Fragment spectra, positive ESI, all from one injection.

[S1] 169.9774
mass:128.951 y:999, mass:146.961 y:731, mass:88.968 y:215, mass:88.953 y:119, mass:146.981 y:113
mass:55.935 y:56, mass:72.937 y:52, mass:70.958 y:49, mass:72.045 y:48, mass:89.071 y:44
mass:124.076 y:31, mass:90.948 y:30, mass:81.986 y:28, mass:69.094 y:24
Reads as inorganic or metal-containing ion. Observed at 225 s.

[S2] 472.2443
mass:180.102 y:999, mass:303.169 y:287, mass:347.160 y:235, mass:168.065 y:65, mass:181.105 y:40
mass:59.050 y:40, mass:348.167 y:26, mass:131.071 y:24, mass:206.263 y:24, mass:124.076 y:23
Small ions: 168.065 C8H10NO3+. Formula candidates: C25H34N3O6+, score 0.44. Observed at 227 s.

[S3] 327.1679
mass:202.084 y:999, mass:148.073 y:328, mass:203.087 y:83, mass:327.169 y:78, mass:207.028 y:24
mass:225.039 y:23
Ion formula probably C17H24N2NaO3+. Observed at 219 s.
Peak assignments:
327.169: precursor
202.084: C10H13NNaO2+
148.073: C7H11NNaO+

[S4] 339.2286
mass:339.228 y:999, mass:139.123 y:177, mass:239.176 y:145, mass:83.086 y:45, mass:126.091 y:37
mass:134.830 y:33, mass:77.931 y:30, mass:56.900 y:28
Small ions: 139.123 C8H15N2+, 126.091 C7H12NO+, 83.086 C6H11+. Formula candidates: C18H31N2O4+, score 0.19. Observed at 211 s.

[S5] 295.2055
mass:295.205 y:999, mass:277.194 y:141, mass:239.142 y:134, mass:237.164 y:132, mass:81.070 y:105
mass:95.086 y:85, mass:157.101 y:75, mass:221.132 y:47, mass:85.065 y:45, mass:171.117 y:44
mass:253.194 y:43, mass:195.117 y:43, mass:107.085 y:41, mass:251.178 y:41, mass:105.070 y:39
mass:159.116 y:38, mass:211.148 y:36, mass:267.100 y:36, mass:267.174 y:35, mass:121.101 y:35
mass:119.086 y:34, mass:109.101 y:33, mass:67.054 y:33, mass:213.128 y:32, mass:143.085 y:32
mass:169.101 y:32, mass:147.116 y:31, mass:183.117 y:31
Composition C21H27O+; not identified further. Likely class: Steroids and steroid derivatives. Observed at 214 s.
Peak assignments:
295.205: precursor
267.174: C19H23O+
239.142: C17H19O+
237.164: C18H21+
221.132: C17H17+
213.128: C15H17O+
211.148: C16H19+
195.117: C15H15+
183.117: C14H15+
171.117: C13H15+
169.101: C13H13+
159.116: C12H15+
157.101: C12H13+
147.116: C11H15+
143.085: C11H11+
121.101: C9H13+
119.086: C9H11+
109.101: C8H13+
107.085: C8H11+
105.070: C8H9+
95.086: C7H11+
85.065: C5H9O+
81.070: C6H9+
67.054: C5H7+

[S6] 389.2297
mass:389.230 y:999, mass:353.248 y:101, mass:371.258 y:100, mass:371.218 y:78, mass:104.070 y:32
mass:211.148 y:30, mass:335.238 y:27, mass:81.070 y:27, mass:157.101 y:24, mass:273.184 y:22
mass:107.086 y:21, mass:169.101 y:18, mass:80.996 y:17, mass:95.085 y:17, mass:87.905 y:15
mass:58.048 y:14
Ion formula probably C21H34NaO5+. This scan alone may not settle the call. Observed at 220 s.

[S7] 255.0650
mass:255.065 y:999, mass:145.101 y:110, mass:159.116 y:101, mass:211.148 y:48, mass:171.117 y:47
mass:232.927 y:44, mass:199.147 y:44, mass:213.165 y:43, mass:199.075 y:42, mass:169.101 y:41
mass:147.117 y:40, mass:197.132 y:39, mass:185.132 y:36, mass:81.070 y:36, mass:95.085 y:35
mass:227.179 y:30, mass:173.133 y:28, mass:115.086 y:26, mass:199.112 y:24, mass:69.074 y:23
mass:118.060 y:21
Composition C15H11O4+; not identified further. This scan alone may not settle the call. Observed at 220 s.

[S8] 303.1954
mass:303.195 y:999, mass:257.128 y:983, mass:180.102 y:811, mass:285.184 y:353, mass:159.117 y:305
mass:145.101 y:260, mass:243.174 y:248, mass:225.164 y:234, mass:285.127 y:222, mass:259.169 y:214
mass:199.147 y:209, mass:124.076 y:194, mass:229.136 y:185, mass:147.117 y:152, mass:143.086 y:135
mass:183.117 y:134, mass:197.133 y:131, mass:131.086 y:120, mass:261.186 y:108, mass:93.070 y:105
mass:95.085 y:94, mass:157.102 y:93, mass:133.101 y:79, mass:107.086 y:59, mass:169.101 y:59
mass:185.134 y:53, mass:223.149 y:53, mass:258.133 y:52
Ion formula probably C19H27O3+. This scan alone may not settle the call. Observed at 214 s.
Peak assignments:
303.195: precursor
285.184: C19H25O2+
261.186: C17H25O2+
259.169: C17H23O2+
243.174: C17H23O+
225.164: C17H21+
199.147: C15H19+
197.133: C15H17+
183.117: C14H15+
169.101: C13H13+
159.117: C12H15+
157.102: C12H13+
147.117: C11H15+
145.101: C11H13+
143.086: C11H11+
133.101: C10H13+
131.086: C10H11+
107.086: C8H11+
95.085: C7H11+
93.070: C7H9+
Candidates, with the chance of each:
0.09 Monacolin J, CC1C=C2C=CC(C)C(CCC3CC(O)CC(=O)O3)C2C(O)C1 as [M+H-H2O]+
0.06 CC12CCC3C(CCC45OC4C(=O)CCC35C)C1CCC2=O as [M+H]+
0.06 CC(=O)C=CC1(C)C(=O)CCC2C1CCC1(C)C(=O)CCC21 as [M+H]+
0.04 CC1C=C2C=CC(C)C(CCC3CC=CC(=O)O3)C2C(O)C1 as [M+H]+
0.75 something else

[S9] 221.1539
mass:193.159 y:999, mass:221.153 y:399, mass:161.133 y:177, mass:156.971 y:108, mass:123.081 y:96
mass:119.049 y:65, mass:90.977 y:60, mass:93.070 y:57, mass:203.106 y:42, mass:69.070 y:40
Ion formula probably C14H21O2+. Observed at 227 s.
Peak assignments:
221.153: precursor
193.159: C13H21O+
161.133: C12H17+
123.081: C8H11O+
119.049: C8H7O+
93.070: C7H9+
69.070: C5H9+

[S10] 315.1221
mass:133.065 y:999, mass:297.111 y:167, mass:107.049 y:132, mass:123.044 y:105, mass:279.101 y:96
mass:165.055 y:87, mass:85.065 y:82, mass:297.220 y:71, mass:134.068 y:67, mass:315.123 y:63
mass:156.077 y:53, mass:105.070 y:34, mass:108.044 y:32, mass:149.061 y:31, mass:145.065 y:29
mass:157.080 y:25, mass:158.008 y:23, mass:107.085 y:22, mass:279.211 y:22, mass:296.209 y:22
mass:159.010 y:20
[M+H]+ of C18H18O5; a weak lead is 6-Hydroxyenterolactone, O=C1OCC(Cc2cccc(O)c2)C1Cc1cc(O)ccc1O or something close to it. Likely class: Furanoid lignans. Observed at 217 s.
Peak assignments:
315.123: precursor
279.101: C18H15O3+
165.055: C9H9O3+
133.065: C9H9O+
123.044: C7H7O2+
107.049: C7H7O+
85.065: C5H9O+
Candidates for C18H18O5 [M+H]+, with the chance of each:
0.26 5-Hydroxyenterolactone, O=C1OCC(Cc2cccc(O)c2)C1Cc1cc(O)cc(O)c1
0.10 4'-Hydroxyenterolactone, O=C1OCC(Cc2ccc(O)c(O)c2)C1Cc1cccc(O)c1
0.08 4-Hydroxyenterolactone, O=C1OCC(Cc2cccc(O)c2)C1Cc1ccc(O)c(O)c1
0.04 6'-Hydroxyenterolactone, O=C1OCC(Cc2cc(O)ccc2O)C1Cc1cccc(O)c1
0.04 6-Hydroxyenterolactone, O=C1OCC(Cc2cccc(O)c2)C1Cc1cc(O)ccc1O
0.48 something else

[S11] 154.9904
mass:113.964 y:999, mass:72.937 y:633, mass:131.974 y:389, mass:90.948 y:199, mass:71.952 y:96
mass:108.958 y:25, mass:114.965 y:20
Reads as inorganic or metal-containing ion. Observed at 215 s.

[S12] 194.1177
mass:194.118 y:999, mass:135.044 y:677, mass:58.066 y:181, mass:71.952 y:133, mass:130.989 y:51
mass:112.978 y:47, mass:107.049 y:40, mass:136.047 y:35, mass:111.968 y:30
Likely formula C11H16NO2 ([M]+, ion C11H16NO2+). Observed at 211 s.
Peak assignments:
194.118: precursor
135.044: C8H7O2+
107.049: C7H7O+
58.066: C3H8N+
Candidates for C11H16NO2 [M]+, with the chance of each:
0.48 (4-carboxyphenyl)methyl-trimethylazanium, C[N+](C)(C)Cc1ccc(C(=O)O)cc1
0.03 (3-carboxyphenyl)methyl-trimethylazanium, C[N+](C)(C)Cc1cccc(C(=O)O)c1
0.49 something else

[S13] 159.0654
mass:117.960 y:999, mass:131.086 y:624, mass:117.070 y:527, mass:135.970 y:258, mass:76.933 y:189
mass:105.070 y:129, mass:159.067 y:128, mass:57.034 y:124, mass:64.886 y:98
Ion formula probably C7H11O4+. This scan alone may not settle the call. Observed at 209 s.

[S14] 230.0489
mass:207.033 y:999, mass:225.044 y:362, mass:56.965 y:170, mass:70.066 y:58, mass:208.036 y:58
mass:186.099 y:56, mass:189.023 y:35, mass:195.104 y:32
Reads as siloxane background ion. Observed at 220 s.

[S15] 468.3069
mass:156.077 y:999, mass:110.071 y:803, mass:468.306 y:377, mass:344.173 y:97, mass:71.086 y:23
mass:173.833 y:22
Ion formula probably C24H42N3O6+. Observed at 215 s.
Peak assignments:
468.306: precursor
156.077: C6H10N3O2+
110.071: C5H8N3+

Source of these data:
Organism: Rattus
Acquired on: Q Exactive
Preparation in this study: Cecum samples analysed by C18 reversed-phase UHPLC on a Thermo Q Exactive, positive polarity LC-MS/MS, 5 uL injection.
Material: cecum
Method: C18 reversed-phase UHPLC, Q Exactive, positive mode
Dataset: SEED - Rat Cecum
